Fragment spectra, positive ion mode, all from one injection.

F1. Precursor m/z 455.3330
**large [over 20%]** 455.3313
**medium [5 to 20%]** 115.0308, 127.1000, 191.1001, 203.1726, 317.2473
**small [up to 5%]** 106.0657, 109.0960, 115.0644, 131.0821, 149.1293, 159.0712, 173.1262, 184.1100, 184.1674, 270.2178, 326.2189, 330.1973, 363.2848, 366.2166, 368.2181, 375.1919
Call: Ion formula probably C24H48NaO6+. RT 7.5 min.

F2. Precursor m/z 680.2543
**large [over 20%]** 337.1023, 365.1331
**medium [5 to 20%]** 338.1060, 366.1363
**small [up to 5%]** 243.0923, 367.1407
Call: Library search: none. Tentative formulas, best first: C32H42NO15+ (100% of fragment height). RT 7.5 min.

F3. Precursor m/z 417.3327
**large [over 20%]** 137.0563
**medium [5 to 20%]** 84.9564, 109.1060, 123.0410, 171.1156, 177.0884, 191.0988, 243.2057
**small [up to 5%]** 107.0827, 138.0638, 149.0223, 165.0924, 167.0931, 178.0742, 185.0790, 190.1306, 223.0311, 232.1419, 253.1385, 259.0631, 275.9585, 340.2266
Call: Ion formula probably C27H45O3+. This scan alone may not settle the call. Much of the strong signal is not assigned to this ion. RT 7.7 min.

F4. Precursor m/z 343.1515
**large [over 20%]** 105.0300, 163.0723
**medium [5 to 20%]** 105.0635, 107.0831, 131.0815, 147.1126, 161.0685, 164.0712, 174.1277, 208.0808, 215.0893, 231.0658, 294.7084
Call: The ion is C20H23O5+. This scan alone may not settle the call. Much of the strong signal is not assigned to this ion. RT 7.9 min.

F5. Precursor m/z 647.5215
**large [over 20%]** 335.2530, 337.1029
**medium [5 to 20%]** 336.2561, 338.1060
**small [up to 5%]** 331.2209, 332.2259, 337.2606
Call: The ion is C38H72NaO6+. RT 8.0 min.

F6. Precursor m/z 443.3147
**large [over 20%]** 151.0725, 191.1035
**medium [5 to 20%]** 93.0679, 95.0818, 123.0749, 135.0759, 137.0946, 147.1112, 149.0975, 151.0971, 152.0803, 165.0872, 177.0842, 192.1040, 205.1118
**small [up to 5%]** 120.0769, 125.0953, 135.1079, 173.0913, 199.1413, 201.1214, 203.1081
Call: C28H43O4+; most likely C28H42O4 as [M+H]+. No structure assigned. Much of the strong signal is not assigned to this ion. RT 8.2 min.

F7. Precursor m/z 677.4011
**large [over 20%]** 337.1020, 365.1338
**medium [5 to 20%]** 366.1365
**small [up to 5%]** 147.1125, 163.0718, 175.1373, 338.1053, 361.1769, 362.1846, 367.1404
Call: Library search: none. Tentative formulas, best first: C39H58NaO8+ (96% of fragment height). RT 8.2 min.

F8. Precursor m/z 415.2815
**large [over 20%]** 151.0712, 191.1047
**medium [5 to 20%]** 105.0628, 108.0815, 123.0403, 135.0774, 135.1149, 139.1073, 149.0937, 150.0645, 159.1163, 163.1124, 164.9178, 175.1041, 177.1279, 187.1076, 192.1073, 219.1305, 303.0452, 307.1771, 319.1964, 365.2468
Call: Ion formula probably C26H39O4+. This scan alone may not settle the call. Much of the strong signal is not assigned to this ion. RT 8.3 min.

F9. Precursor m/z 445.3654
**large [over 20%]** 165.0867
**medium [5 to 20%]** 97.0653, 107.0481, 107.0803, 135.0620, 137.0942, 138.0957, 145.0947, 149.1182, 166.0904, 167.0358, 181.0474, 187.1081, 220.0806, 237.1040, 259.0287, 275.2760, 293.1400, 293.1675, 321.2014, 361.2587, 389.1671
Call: Ion formula probably C29H49O3+. Much of the strong signal is not assigned to this ion. RT 8.4 min.

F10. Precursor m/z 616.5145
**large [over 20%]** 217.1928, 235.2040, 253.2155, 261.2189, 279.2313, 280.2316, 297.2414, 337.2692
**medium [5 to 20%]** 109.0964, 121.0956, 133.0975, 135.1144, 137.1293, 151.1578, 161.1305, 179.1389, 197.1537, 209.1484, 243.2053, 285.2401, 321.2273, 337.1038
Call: Ion formula probably C35H70NO7+. This scan alone may not settle the call. RT 8.5 min.

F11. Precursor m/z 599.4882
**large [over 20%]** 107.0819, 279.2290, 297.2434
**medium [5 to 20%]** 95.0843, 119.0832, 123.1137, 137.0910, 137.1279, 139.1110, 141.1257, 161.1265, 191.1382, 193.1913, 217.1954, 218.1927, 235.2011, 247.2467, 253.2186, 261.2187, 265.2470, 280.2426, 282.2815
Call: Ion formula probably C35H67O7+. This scan alone may not settle the call. RT 8.5 min.

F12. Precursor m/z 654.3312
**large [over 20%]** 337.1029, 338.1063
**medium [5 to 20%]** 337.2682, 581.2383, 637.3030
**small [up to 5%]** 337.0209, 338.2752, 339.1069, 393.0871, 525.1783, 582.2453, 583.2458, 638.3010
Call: Ion formula probably C33H54NO8P2+. Confidence 0.67. RT 8.6 min.
Fragment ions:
m/z 337.2682 C21H37O3+
m/z 581.2383 C29H43O8P2+ (loss of C4H11N)
Structure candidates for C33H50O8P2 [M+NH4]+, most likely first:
CC(C)(C)c1ccc(OP2(=O)OCC3(CO2)COP(=O)(Oc2ccc(C(C)(C)C)cc2C(C)(C)C)OC3)c(C(C)(C)C)c1: 44%
something else: 56%

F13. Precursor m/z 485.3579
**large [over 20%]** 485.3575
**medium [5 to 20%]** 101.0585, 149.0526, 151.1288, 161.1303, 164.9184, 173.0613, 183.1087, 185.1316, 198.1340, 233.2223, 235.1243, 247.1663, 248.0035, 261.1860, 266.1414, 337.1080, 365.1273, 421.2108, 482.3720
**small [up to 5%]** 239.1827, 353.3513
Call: The ion is C29H50NaO4+. This ion alone may not settle the call. RT 8.6 min.

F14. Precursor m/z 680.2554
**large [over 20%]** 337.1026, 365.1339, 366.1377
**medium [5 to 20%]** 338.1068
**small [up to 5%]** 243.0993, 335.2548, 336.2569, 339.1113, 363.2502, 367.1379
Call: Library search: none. Tentative formulas, best first: C32H42NO15+ (97% of fragment height). RT 8.7 min.

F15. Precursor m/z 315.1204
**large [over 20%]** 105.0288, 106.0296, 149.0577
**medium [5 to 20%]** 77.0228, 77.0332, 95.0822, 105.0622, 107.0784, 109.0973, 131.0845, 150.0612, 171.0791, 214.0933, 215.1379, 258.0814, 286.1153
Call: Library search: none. No confident formula. Small ions: 131.0845 C10H11+, 77.0228 C2H5O3+. RT 8.8 min.

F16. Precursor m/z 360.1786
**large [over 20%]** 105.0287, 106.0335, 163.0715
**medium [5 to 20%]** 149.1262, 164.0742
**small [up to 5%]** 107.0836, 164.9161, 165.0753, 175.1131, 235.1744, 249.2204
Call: The ion is C20H26NO5+. This scan alone may not settle the call. Much of the strong signal is not assigned to this ion. RT 8.8 min.

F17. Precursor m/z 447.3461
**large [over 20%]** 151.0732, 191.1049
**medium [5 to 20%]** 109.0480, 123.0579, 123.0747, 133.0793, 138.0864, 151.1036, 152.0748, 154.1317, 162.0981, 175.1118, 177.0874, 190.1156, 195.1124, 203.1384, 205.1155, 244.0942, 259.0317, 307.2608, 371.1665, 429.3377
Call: C28H47O4+; most likely C28H46O4 as [M+H]+. No structure assigned. Confidence 0.80. RT 8.8 min.
Fragment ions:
m/z 109.0480 C3H9O4+
m/z 151.0732 C9H11O2+
m/z 191.1049 C12H15O2+
m/z 307.2608 C20H35O2+ (loss of C8H12O2)
Structure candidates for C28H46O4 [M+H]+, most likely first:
13'-Carboxy-gamma-tocopherol, Cc1c(O)cc2c(c1C)OC(C)(CCCC(C)CCCC(C)CCCC(C)C(=O)O)CC2: 22%
something else: 78%

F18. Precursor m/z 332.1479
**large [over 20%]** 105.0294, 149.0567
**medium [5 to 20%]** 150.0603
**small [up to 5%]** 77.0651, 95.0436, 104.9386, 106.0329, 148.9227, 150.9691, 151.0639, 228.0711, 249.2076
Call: Ion formula probably C18H22NO5+. This spectrum alone may not be enough to confirm it. Much of the strong signal is not assigned to this ion. RT 9.4 min.

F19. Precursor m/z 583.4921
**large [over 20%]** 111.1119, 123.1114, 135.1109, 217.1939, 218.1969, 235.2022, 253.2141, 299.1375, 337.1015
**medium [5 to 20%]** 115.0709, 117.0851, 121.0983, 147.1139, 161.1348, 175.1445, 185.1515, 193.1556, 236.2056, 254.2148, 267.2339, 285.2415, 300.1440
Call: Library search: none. No confident formula. Small ions: 135.1109 C5H15N2O2+. RT 9.5 min.

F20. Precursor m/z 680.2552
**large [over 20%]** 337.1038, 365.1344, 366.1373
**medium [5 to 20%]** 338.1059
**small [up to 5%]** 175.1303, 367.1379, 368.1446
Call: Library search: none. Tentative formulas, best first: C32H42NO15+ (100% of fragment height). RT 9.7 min.

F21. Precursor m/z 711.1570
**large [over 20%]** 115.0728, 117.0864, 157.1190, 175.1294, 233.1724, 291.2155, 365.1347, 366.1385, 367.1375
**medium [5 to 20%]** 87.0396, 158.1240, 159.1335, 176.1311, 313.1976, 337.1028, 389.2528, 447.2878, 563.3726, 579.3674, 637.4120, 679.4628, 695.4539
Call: Ion formula probably C30H37Cl2N6O6S2+. Confidence 0.53. RT 10.1 min.

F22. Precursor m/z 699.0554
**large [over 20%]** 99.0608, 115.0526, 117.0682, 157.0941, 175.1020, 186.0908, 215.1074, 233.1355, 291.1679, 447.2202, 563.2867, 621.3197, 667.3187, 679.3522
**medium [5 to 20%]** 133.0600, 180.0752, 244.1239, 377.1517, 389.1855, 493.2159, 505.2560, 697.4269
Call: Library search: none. No confident formula. Small ions: 117.0682 C9H9+, 115.0526 C9H7+. RT 10.6 min.

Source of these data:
Species: Mus musculus
Instrument: maXis
This injection: strain: C57BL/6NHsd; material: feces
Study: Letrozole Treated Mice Fecal Metabolome
Accession: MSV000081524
